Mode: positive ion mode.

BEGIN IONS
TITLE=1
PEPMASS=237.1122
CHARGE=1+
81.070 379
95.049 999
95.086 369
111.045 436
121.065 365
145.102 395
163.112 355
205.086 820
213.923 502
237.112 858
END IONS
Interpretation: Likely formula C13H16O4 ([M+H]+, ion C13H17O4+). Eluted at 313 s.
Annotated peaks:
- 81.070 = C6H9+
- 95.049 = C6H7O+
- 95.086 = C7H11+
- 111.045 = C6H7O2+
- 121.065 = C8H9O+
- 145.102 = C11H13+ (C2H4O4 lost)
- 163.112 = C11H15O+ (C2H2O3 lost)
- 205.086 = C12H13O3+ (CH4O lost)
- 237.112 = precursor

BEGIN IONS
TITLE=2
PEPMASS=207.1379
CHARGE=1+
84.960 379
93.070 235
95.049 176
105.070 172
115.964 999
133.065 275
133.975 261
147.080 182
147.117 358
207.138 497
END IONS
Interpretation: Best ion formula, uncertain: C13H19O2+. Eluted at 313 s.
Annotated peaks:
- 93.070 = C7H9+
- 95.049 = C6H7O+
- 105.070 = C8H9+
- 133.065 = C9H9O+ (C4H10O lost)
- 147.080 = C10H11O+ (C3H8O lost)
- 147.117 = C11H15+ (C2H4O2 lost)
- 207.138 = precursor

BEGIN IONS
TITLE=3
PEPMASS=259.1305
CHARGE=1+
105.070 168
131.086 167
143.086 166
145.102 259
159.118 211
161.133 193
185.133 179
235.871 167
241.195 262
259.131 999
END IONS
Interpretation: Likely formula C14H20O3 ([M+Na]+, ion C14H20NaO3+). Eluted at 314 s.
Annotated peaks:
- 105.070 = C8H9+
- 131.086 = C10H11+
- 143.086 = C11H11+
- 145.102 = C11H13+
- 161.133 = C12H17+ (C2H3NaO3 lost)
- 185.133 = C14H17+ (H3NaO3 lost)
- 259.131 = precursor

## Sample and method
Sample origin: Mus musculus
Mass spectrometer: Q Exactive
Sample metadata: sex: female; method: C18 reverse phase, positive ESI, Q Exactive; extract: methanol-water (1:1)
Study: ABX 3D Mouse Plates 17-21
Accession: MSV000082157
